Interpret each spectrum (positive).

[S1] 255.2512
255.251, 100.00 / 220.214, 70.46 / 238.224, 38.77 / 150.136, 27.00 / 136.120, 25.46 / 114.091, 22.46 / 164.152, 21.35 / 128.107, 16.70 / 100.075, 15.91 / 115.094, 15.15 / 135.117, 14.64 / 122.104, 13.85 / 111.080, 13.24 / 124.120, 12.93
The ion is C16H32NO+. What was isolated is the M+1 isotope of that ion. Elutes at 514 s.

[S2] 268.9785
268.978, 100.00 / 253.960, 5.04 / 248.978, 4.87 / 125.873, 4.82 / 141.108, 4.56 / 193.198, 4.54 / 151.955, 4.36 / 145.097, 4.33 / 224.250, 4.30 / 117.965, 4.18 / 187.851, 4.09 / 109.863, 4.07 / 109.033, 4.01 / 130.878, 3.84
Reads as inorganic or metal-containing ion. (p = 0.65). Elutes at 556 s.

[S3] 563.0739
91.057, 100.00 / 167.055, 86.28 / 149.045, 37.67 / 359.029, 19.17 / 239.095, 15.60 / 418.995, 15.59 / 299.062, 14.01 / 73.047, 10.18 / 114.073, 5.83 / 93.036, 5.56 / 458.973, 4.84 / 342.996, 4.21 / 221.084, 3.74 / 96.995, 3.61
Reads as siloxane background ion. (p = 0.95). Elutes at 567 s.

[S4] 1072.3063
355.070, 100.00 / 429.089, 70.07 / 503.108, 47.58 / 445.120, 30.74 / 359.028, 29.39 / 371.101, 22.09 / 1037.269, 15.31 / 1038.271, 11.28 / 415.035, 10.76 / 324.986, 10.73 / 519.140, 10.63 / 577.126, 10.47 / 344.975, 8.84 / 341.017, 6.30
Reads as siloxane background ion. (p = 0.95). Elutes at 584 s.

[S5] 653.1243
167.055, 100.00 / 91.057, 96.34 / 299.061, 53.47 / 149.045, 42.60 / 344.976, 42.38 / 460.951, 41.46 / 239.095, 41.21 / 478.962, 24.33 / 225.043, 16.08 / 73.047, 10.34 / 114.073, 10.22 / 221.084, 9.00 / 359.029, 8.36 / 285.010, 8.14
Reads as siloxane background ion. (p = 0.95). Elutes at 587 s.

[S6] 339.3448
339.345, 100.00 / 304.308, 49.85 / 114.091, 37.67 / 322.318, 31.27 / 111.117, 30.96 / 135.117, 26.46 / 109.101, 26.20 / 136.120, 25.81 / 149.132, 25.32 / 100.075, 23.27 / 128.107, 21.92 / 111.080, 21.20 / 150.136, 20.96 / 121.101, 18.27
The ion is C22H44NO+. Class: Fatty Acyls. What was isolated is the M+1 isotope of that ion. (p = 0.98). Elutes at 597 s.

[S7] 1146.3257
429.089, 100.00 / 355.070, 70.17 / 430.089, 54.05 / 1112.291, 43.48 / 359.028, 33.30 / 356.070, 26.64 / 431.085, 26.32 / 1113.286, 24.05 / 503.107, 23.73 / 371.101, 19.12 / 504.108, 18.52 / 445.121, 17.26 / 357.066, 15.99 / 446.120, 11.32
Reads as siloxane background ion. (p = 0.95). Elutes at 615 s.

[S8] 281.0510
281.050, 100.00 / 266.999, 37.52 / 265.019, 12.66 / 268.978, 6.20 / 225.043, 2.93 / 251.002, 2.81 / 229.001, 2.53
Reads as siloxane background ion. (p = 0.95). Elutes at 617 s.

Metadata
Organism or sample type: Cyanobacteria
Mass spectrometer: LTQ Orbitrap Elite
Preparation in this study: LTQ Orbitrap Elite, high-resolution Orbitrap readout; targeted and DDA MS2 and MS3 with HCD and CID fragmentation.
Run type: standard
Method: DDA MS3
Material: toronamide
Study: Toronamide high-resolution MS2 and MS3
Tags: Toronamide, MS3, Fragmentation Trees
